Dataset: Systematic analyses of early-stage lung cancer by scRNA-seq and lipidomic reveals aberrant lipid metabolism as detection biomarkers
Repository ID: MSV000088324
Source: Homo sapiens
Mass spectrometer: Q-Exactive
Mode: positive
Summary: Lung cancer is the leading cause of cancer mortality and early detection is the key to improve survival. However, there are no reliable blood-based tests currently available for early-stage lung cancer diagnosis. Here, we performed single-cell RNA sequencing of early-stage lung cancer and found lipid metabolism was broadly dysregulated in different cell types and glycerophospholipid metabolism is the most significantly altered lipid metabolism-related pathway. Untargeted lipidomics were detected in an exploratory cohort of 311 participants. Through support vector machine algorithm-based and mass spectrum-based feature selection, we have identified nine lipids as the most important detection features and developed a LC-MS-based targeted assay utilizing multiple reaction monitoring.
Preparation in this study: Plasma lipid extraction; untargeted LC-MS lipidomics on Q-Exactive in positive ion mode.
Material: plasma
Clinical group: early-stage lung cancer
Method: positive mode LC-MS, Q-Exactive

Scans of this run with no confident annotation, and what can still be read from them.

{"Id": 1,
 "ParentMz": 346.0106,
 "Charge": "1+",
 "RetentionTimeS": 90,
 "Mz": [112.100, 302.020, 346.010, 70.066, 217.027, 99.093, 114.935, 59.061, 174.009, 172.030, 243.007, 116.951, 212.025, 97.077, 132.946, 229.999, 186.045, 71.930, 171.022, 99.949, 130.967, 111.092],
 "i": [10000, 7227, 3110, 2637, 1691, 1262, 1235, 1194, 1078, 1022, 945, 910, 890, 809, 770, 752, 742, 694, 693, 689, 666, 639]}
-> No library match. Formula: undetermined. By mass alone: 111.092 C6H11N2+, 99.093 C5H11N2+, 97.077 C5H9N2+, 70.066 C4H8N+, 59.061 C2H7N2+. Commonly read as 70.066 (proline immonium), though other structures fit.

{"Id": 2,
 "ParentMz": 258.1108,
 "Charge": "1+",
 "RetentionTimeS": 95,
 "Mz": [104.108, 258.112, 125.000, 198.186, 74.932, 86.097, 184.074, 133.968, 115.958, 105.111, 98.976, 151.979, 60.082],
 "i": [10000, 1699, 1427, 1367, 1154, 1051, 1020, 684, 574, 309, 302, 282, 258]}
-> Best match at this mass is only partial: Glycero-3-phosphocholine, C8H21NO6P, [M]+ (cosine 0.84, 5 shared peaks). Candidate ion formulas, none certain: C8H21NO6P+ (score 0.21, explains 53%). By mass alone: 104.108 C5H14NO+, 86.097 C5H12N+. Commonly read as 104.108 (choline), though other structures fit.

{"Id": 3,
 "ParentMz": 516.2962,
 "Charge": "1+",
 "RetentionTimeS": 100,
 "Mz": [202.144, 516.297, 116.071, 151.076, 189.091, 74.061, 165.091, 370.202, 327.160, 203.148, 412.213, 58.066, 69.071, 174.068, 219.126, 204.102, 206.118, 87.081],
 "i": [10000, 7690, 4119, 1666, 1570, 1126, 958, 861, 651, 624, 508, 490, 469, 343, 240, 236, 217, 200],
 "assignment": ["C10H20NO3+", "C29H42NO7+ (precursor)", "C5H10NO2+", "C9H11O2+ (piece *Cc1ccc(OC)c(OC)c1)", "C12H13O2+", "C3H8NO+", "C10H13O2+", "C22H28NO4+", "C20H23O4+", "", "C24H30NO5+", "C3H8N+", "C5H9+", "", "", "", "", ""]}
-> Likely COc1ccc(CC2c3cc(OC)c(OC)cc3CC[N+]2(C)CCC(=O)OCCCCCO)cc1OC (C29H42NO7, [M]+).
Structure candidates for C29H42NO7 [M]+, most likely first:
  COc1ccc(CC2c3cc(OC)c(OC)cc3CC[N+]2(C)CCC(=O)OCCCCCO)cc1OC (0.77)
  something else (0.23)

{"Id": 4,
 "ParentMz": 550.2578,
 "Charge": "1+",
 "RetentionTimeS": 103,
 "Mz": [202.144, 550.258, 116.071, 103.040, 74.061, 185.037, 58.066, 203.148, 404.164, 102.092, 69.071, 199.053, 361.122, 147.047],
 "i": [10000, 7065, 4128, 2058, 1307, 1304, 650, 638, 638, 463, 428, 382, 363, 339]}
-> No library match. Formula: undetermined. By mass alone: 116.071 C5H10NO2+, 103.040 C4H7O3+, 74.061 C3H8NO+, 58.066 C3H8N+.

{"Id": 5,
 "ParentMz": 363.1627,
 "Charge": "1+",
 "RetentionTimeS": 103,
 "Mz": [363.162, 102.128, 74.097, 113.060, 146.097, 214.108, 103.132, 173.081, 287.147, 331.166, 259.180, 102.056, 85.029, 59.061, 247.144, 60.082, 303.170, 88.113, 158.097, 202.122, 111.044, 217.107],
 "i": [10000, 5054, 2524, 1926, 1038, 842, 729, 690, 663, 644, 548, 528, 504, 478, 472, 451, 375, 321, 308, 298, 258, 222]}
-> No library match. Formula: undetermined. By mass alone: 146.097 C10H12N+, 102.128 C6H16N+, 102.056 C4H8NO2+, 88.113 C5H14N+, 85.029 C4H5O2+, 74.097 C4H12N+, 60.082 C3H10N+, 59.061 C2H7N2+.

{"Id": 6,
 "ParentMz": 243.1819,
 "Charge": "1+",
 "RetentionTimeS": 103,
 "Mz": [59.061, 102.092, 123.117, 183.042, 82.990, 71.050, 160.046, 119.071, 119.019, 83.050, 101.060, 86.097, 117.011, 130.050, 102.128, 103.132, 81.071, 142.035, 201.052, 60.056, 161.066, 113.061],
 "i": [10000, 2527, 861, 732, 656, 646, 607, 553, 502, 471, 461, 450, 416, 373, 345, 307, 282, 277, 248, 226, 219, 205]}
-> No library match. Candidate ion formulas, none certain: C11H23N4O2+ (score 0.15, explains 68%). By mass alone: 123.117 C9H15+, 59.061 C2H7N2+.

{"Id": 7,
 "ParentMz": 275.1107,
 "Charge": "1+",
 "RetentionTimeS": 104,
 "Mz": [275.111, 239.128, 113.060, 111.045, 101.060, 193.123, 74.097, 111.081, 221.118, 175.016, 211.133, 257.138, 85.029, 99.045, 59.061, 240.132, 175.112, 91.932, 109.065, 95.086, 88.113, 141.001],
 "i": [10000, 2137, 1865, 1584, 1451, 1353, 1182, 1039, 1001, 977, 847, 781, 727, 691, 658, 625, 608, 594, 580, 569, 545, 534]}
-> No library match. Formula: undetermined. By mass alone: 95.086 C7H11+, 88.113 C5H14N+, 85.029 C4H5O2+, 74.097 C4H12N+, 59.061 C2H7N2+.

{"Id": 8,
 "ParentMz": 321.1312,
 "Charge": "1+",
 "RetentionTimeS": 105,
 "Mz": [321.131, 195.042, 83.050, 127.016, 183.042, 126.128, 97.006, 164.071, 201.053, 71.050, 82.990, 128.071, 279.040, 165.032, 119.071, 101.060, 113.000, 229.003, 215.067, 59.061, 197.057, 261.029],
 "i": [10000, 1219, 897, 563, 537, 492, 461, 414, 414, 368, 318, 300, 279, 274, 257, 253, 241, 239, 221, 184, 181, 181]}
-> Tentative composition C12H26KO7+. This ion alone may not settle the call.

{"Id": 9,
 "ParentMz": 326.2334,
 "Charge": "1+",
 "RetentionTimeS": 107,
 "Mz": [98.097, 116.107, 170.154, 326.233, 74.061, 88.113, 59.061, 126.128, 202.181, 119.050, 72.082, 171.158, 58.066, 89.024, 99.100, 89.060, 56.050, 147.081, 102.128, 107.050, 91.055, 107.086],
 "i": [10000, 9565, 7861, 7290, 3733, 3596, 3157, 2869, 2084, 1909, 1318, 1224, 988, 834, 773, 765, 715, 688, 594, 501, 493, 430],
 "assignment": ["C6H12N+", "C6H14NO+", "C10H20NO+", "C18H32NO4+ (precursor)", "C3H8NO+", "C5H14N+", "", "C8H16N+", "C11H24NO2+", "C8H7O+", "C4H10N+", "", "C3H8N+", "C3H5O3+", "", "", "C3H6N+", "C10H11O+", "C6H16N+", "C7H7O+", "C7H7+", "C8H11+"]}
-> Tentatively Bisoprolol, CC(C)NCC(O)COc1ccc(COCCOC(C)C)cc1 (C18H31NO4, [M+H]+).
Structure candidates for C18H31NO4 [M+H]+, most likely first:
  Bisoprolol, CC(C)NCC(O)COc1ccc(COCCOC(C)C)cc1 (0.56)
  something else (0.44)

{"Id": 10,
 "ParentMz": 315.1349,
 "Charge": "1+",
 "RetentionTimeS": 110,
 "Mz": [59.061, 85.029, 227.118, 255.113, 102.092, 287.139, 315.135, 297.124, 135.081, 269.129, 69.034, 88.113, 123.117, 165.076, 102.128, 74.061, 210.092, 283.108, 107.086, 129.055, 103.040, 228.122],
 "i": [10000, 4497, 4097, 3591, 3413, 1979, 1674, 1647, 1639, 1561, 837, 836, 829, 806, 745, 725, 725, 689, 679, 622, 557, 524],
 "assignment": ["C2H7N2+", "C4H5O2+", "C14H15N2O+ loss of C3H4O3", "C15H15N2O2+ loss of C2H4O2", "C5H12NO+", "C16H19N2O3+ loss of CO", "C17H19N2O4+ (precursor)", "C17H17N2O3+ loss of H2O", "C9H11O+", "C16H17N2O2+ loss of CH2O2", "C4H5O+", "", "C9H15+", "", "", "C3H8NO+", "C14H12NO+", "C16H15N2O3+ loss of CH4O", "C8H11+", "C6H9O3+", "C4H7O3+", ""]}
-> Likely formula C17H18N2O4 ([M+H]+, ion C17H19N2O4+).

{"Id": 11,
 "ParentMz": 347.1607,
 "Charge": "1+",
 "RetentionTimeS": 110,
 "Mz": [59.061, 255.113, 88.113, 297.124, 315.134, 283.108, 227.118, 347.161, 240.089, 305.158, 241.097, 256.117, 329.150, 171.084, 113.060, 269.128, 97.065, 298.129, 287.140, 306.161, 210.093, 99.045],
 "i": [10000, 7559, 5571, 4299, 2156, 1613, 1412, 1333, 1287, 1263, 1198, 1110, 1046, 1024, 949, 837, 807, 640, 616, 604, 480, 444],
 "assignment": ["C2H7N2+", "C15H15N2O2+ loss of C3H8O3", "C5H14N+", "C17H17N2O3+ loss of CH6O2", "C17H19N2O4+ loss of CH4O", "C16H15N2O3+ loss of C2H8O2", "C14H15N2O+", "C18H23N2O5+ (precursor)", "C11H14NO5+", "", "C14H13N2O2+", "", "C18H21N2O4+ loss of H2O", "", "C6H9O2+", "C16H17N2O2+ loss of C2H6O3", "C6H9O+", "", "C16H19N2O3+ loss of C2H4O2", "", "C14H12NO+", "C5H7O2+"]}
-> Tentative composition C18H23N2O5+. This spectrum alone may not be enough to confirm it.

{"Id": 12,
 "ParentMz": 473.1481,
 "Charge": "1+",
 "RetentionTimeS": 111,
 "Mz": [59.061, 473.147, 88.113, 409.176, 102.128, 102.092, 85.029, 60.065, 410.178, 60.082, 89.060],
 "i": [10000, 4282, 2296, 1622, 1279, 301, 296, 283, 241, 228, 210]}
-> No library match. Formula: undetermined. By mass alone: 102.128 C6H16N+, 88.113 C5H14N+, 59.061 C2H7N2+.

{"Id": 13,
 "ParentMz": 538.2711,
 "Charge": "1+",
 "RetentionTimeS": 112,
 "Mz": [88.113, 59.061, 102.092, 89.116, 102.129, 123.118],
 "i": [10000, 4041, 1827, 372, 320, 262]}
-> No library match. Formula: undetermined. By mass alone: 88.113 C5H14N+, 59.061 C2H7N2+.

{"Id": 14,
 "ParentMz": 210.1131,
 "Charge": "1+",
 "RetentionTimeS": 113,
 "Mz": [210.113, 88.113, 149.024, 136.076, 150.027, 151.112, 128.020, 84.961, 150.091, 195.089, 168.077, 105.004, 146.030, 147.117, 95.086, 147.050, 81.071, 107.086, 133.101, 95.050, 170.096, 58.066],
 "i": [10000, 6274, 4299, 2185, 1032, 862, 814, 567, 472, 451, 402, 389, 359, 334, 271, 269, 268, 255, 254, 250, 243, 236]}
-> Tentative composition C11H16NO3+.

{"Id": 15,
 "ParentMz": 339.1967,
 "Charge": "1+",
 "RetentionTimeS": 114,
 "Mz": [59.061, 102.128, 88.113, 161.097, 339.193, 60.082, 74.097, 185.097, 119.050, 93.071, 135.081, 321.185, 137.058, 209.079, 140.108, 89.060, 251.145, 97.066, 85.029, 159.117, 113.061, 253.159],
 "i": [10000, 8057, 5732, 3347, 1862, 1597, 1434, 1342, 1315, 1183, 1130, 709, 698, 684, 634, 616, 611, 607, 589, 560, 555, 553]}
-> The ion is C22H27O3+. Some main peaks are unassigned, so the spectrum may be mixed.
